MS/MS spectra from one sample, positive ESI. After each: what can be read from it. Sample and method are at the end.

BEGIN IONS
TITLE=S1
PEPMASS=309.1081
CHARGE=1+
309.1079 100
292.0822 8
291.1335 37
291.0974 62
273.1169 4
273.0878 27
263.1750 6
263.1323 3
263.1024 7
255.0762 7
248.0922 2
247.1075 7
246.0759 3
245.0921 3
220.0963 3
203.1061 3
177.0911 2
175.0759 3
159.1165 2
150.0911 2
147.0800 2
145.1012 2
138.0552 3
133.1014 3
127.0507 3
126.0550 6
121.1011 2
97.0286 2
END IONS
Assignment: C14H17N2O6+; most likely C14H16N2O6 as [M+H]+. No structure assigned. Elutes at 1.5 min.
Fragment ions: 309.1079 = C14H17N2O6+ (precursor); 292.0822 = C14H14NO6+ (loss of NH3); 291.0974 = C14H15N2O5+ (loss of H2O); 273.0878 = C14H13N2O4+ (loss of 2 H2O); 263.1024 = C13H15N2O4+ (loss of CH2O2); 255.0762 = C14H11N2O3+ (loss of 3 H2O); 247.1075 = C13H15N2O3+ (loss of CH2O3); 246.0759 = C13H12NO4+ (loss of CH5NO2); 245.0921 = C13H13N2O3+ (loss of CH2O2 + H2O); 220.0963 = C12H14NO3+ (loss of C2H3NO3); 203.1061 = C13H15O2+; 175.0759 = C11H11O2+; 138.0552 = C7H8NO2+; 133.1014 = C10H13+; 127.0507 = C5H7N2O2+; 126.0550 = C6H8NO2+

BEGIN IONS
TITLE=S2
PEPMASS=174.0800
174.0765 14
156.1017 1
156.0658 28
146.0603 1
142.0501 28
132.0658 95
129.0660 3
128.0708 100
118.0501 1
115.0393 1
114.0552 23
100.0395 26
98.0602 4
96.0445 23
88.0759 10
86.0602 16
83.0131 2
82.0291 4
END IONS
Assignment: Unassigned. Elutes at 1.5 min.

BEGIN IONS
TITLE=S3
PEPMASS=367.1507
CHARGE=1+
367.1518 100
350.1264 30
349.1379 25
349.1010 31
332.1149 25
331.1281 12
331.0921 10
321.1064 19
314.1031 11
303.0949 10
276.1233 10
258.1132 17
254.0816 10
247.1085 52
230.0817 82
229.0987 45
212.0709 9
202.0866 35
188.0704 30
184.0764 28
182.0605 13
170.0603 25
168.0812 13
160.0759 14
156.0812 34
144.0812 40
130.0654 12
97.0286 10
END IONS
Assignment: By mass alone: 156.0812 C11H10N+, 144.0812 C10H10N+, 130.0654 C9H8N+, 97.0286 C5H5O2+. Elutes at 1.5 min.

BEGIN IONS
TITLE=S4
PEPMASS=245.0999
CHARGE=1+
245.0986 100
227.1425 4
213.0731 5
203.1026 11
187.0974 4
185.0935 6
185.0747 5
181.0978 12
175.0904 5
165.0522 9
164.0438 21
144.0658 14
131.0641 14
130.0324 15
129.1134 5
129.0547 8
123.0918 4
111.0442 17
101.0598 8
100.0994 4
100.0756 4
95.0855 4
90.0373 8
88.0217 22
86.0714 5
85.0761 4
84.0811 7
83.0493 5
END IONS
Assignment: Neutral losses: CH4O to 213.0731. By mass alone: 123.0918 C7H11N2+, 101.0598 C5H9O2+, 100.0756 C5H10NO+, 95.0855 C7H11+, 86.0714 C3H8N3+, 85.0761 C4H9N2+, 84.0811 C5H10N+, 83.0493 C5H7O+. Often a marker: 84.0811 (lysine or pipecolate immonium); isomers are possible. Elutes at 1.5 min.

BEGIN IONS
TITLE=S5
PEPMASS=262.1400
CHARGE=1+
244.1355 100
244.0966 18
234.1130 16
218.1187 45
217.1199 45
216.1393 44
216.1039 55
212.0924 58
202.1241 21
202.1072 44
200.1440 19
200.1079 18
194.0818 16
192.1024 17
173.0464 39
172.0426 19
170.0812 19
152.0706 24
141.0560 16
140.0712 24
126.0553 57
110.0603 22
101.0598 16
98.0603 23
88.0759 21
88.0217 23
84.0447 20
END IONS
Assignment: By mass alone: 170.0812 C8H12NO3+, 152.0706 C8H10NO2+, 140.0712 C7H10NO2+, 126.0553 C6H8NO2+, 110.0603 C6H8NO+, 101.0598 C5H9O2+, 98.0603 C5H8NO+, 88.0759 C4H10NO+, 84.0447 C4H6NO+. Often a marker: 84.0447 (glutamate or glutamine fragment); isomers are possible. Elutes at 1.5 min.

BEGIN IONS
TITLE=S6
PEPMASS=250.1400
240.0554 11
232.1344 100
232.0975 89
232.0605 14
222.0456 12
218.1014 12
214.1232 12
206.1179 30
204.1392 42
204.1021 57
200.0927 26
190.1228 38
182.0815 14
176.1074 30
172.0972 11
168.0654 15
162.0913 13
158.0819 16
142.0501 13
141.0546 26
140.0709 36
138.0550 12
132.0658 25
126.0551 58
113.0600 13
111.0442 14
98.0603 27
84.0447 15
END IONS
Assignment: By mass alone: 172.0972 C8H14NO3+, 158.0819 C7H12NO3+, 142.0501 C6H8NO3+, 141.0546 C7H9O3+, 140.0709 C7H10NO2+, 132.0658 C5H10NO3+, 126.0551 C6H8NO2+, 113.0600 C6H9O2+, 111.0442 C6H7O2+, 98.0603 C5H8NO+, 84.0447 C4H6NO+. Elutes at 1.5 min.

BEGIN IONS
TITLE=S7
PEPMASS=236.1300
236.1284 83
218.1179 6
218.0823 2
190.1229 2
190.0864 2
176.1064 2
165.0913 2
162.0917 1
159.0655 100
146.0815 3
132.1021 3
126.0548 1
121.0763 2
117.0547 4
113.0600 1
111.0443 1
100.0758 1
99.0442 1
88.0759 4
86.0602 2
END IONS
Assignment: Best ion formula, uncertain: C13H18NO3+. Elutes at 1.6 min.

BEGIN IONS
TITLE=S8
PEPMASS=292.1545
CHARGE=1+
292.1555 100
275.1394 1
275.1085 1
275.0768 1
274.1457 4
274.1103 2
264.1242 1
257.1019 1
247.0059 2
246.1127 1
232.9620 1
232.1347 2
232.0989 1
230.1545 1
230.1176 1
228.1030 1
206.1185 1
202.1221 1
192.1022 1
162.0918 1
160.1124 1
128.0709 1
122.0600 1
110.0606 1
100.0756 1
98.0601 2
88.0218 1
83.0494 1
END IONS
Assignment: Best ion formula, uncertain: C16H22NO4+. Elutes at 1.6 min.

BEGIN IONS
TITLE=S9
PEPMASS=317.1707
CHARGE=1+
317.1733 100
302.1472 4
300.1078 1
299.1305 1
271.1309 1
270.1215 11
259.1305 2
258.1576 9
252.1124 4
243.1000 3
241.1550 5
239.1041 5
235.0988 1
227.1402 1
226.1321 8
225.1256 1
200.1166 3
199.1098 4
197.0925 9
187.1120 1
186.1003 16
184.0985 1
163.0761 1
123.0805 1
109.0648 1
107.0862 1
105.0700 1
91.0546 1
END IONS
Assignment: By mass alone: 123.0805 C8H11O+, 109.0648 C7H9O+, 107.0862 C8H11+, 105.0700 C8H9+, 91.0546 C7H7+. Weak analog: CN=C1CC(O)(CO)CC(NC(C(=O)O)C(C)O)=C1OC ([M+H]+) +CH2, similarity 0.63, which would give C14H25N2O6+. Elutes at 1.6 min.

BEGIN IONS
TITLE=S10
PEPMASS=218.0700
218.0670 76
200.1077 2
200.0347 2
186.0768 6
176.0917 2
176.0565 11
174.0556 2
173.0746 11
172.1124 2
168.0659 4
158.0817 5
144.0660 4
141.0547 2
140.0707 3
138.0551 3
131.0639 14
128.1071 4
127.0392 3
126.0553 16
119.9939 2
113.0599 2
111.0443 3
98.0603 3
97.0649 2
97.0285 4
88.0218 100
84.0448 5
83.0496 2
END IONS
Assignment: By mass alone: 126.0553 C6H8NO2+, 84.0448 C4H6NO+. Elutes at 1.7 min.

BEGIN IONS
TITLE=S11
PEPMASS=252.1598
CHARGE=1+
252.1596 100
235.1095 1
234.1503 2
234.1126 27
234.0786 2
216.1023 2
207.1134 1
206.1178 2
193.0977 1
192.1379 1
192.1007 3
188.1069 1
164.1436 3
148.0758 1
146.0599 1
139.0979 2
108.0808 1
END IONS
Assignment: Best ion formula, uncertain: C14H22NO3+. Elutes at 1.7 min.

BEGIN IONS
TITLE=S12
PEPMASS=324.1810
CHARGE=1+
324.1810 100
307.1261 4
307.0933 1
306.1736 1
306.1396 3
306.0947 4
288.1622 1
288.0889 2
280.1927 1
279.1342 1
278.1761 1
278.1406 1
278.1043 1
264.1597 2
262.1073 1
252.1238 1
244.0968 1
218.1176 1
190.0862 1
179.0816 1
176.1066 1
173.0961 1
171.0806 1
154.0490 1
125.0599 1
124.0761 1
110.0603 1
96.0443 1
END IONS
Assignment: Best ion formula, uncertain: C17H26NO5+. This scan alone may not settle the call. Elutes at 1.7 min.

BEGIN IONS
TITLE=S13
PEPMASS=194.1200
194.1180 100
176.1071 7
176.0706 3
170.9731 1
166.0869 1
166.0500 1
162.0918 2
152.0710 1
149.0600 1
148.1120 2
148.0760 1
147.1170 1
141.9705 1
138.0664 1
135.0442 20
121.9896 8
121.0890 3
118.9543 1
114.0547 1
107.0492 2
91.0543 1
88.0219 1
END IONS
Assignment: C11H16NO2+; most likely C11H15NO2 as [M+H]+. No structure assigned. Elutes at 1.7 min.
Fragment ions: 194.1180 = C11H16NO2+ (precursor); 176.1071 = C11H14NO+ (loss of H2O); 166.0869 = C9H12NO2+ (loss of C2H4); 162.0918 = C10H12NO+ (loss of CH4O); 152.0710 = C8H10NO2+ (loss of C3H6); 149.0600 = C9H9O2+ (loss of C2H7N); 148.1120 = C10H14N+ (loss of CH2O2); 148.0760 = C9H10NO+ (loss of C2H6O); 135.0442 = C8H7O2+ (loss of C3H9N); 121.0890 = C8H11N+•; 114.0547 = C5H8NO2+ (loss of C6H8); 107.0492 = C7H7O+ (loss of C4H9NO)

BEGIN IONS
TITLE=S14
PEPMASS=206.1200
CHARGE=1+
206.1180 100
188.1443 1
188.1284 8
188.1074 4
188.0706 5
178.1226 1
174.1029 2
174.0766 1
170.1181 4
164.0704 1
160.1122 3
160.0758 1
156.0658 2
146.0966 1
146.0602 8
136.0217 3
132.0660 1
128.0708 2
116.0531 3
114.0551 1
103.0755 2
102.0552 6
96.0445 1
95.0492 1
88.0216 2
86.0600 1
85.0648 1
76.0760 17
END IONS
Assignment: Best ion formula, uncertain: C12H16NO2+. Elutes at 1.7 min.
Fragment ions: 206.1180 = C12H16NO2+ (precursor); 188.1074 = C12H14NO+ (loss of H2O); 178.1226 = C11H16NO+ (loss of CO); 164.0704 = C9H10NO2+ (loss of C3H6); 160.1122 = C11H14N+ (loss of CH2O2); 160.0758 = C10H10NO+ (loss of C2H6O); 146.0966 = C10H12N+ (loss of C2H4O2); 146.0602 = C9H8NO+ (loss of C3H8O); 128.0708 = C6H10NO2+ (loss of C6H6); 114.0551 = C5H8NO2+ (loss of C7H8); 103.0755 = C5H11O2+; 102.0552 = C4H8NO2+; 96.0445 = C5H6NO+; 95.0492 = C6H7O+; 86.0600 = C4H8NO+; 85.0648 = C5H9O+; 76.0760 = C3H10NO+

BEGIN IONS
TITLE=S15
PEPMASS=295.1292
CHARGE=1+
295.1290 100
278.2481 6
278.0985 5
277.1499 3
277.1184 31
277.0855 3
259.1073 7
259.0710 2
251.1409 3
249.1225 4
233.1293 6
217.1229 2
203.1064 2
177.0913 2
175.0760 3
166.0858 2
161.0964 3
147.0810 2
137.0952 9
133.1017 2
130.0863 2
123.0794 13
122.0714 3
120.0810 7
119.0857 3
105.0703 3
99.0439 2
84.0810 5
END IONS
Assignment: C14H19N2O5+; most likely C14H18N2O5 as [M+H]+. No structure assigned. Elutes at 1.8 min.
Fragment ions: 295.1290 = C14H19N2O5+ (precursor); 277.1184 = C14H17N2O4+ (loss of H2O); 259.1073 = C14H15N2O3+ (loss of 2 H2O); 233.1293 = C13H17N2O2+ (loss of CH2O3); 203.1064 = C13H15O2+ (loss of CH4N2O3); 177.0913 = C11H13O2+; 175.0760 = C11H11O2+; 166.0858 = C9H12NO2+; 161.0964 = C11H13O+; 147.0810 = C10H11O+; 133.1017 = C10H13+; 130.0863 = C6H12NO2+; 120.0810 = C8H10N+; 119.0857 = C9H11+; 105.0703 = C8H9+; 99.0439 = C5H7O2+; 84.0810 = C5H10N+

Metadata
Source given for the study: environmental samples
MS platform: Q Exactive
Preparation in this study: Water samples extracted by solid-phase extraction (PPL), analyzed by LC-MS/MS on a Q Exactive, positive-mode data-dependent acquisition.
Material: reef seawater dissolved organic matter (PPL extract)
Extract: solid-phase extraction (PPL)
Setting: coral reef, Moorea
Study: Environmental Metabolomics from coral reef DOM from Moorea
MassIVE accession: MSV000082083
